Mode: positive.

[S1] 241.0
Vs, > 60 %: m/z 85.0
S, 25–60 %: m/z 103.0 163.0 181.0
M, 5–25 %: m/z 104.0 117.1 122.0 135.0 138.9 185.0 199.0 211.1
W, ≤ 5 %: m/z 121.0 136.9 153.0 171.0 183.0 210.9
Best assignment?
Reads as inorganic or metal-containing ion. (p = 0.80). It comes off at 2.8 min.

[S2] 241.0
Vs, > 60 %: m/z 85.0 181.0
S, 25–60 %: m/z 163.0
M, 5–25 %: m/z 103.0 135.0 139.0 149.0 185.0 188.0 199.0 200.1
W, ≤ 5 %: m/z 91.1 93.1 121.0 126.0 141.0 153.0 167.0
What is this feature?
Reads as inorganic or metal-containing ion. (p = 0.80). It comes off at 3.2 min.

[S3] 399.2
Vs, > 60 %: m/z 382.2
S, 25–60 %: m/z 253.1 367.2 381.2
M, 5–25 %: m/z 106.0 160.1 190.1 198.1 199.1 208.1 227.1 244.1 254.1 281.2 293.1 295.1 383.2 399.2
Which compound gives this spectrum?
Ion C22H27N2O5+, likely [M+H]+ of C22H26N2O5; structure open. This scan alone may not settle the call. (p = 0.75). It comes off at 2.6 min.

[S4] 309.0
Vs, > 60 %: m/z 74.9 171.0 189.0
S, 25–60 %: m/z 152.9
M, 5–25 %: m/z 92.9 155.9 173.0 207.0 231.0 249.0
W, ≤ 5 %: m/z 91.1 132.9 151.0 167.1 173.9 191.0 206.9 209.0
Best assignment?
Reads as inorganic or metal-containing ion. (p = 0.80). It comes off at 3.7 min.

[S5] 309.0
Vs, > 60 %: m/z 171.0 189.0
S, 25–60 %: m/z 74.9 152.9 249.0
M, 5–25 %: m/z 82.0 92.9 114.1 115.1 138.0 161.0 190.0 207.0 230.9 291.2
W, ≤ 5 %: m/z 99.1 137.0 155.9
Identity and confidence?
Reads as inorganic or metal-containing ion. (p = 0.80). It comes off at 3.6 min.

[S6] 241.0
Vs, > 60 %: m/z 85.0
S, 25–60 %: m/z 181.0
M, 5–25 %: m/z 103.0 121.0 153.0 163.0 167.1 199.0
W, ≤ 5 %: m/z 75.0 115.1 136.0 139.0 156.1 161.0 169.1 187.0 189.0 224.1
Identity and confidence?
Reads as inorganic or metal-containing ion. (p = 0.80). It comes off at 2.6 min.

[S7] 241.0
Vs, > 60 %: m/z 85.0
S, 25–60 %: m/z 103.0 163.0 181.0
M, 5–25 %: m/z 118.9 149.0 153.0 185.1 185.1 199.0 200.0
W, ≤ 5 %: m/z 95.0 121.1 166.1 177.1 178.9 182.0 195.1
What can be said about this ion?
Reads as inorganic or metal-containing ion. (p = 0.80). It comes off at 3.2 min.

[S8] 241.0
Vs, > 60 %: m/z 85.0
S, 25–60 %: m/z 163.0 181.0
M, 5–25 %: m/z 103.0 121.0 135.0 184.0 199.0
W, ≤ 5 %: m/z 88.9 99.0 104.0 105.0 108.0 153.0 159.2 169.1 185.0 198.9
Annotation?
Reads as inorganic or metal-containing ion. (p = 0.80). It comes off at 3.5 min.

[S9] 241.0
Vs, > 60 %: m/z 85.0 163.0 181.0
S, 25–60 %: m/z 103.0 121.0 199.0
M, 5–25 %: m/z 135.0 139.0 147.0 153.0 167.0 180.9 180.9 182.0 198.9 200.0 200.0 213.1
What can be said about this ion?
Reads as inorganic or metal-containing ion. (p = 0.80). It comes off at 3.5 min.

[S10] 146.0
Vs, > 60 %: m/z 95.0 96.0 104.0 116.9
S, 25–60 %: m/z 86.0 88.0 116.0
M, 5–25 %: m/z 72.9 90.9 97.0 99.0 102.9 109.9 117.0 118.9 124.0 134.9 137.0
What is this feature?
Reads as inorganic or metal-containing ion. This scan alone may not settle the call. (p = 0.66). It comes off at 3.1 min.

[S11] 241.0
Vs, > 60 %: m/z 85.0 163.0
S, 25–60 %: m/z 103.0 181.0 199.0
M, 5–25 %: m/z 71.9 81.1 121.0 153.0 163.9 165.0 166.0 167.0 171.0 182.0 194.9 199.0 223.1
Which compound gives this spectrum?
Reads as inorganic or metal-containing ion. This scan alone may not settle the call. (p = 0.68). It comes off at 3.7 min.

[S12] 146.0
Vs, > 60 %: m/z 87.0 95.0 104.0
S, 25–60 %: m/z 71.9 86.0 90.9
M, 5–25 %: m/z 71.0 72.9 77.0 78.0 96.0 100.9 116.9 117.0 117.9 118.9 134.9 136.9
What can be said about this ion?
Reads as inorganic or metal-containing ion. This scan alone may not settle the call. (p = 0.74). It comes off at 2.5 min.

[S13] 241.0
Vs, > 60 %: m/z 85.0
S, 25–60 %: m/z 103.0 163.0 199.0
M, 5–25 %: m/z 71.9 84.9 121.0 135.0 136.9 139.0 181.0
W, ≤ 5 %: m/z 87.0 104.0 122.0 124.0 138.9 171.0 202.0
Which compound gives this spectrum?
Reads as inorganic or metal-containing ion. (p = 0.80). It comes off at 3.2 min.

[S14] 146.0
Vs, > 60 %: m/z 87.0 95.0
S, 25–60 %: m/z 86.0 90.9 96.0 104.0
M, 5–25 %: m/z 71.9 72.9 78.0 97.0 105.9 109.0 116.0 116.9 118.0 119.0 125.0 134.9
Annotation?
Reads as inorganic or metal-containing ion. This scan alone may not settle the call. (p = 0.68). It comes off at 2.6 min.

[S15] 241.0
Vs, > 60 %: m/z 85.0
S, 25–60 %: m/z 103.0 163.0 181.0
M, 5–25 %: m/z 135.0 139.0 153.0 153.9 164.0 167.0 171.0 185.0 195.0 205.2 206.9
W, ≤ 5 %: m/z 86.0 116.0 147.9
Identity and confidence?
Reads as inorganic or metal-containing ion. (p = 0.80). It comes off at 3.4 min.

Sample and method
Acquired on: Maxis II HD Bruker q-TOF
Preparation in this study: Pooled natural product standards from 96-well plates; single LC method for both polarities; Maxis II HD Bruker q-TOF, positive ESI, data-dependent MS/MS.
Run type: standard
Title: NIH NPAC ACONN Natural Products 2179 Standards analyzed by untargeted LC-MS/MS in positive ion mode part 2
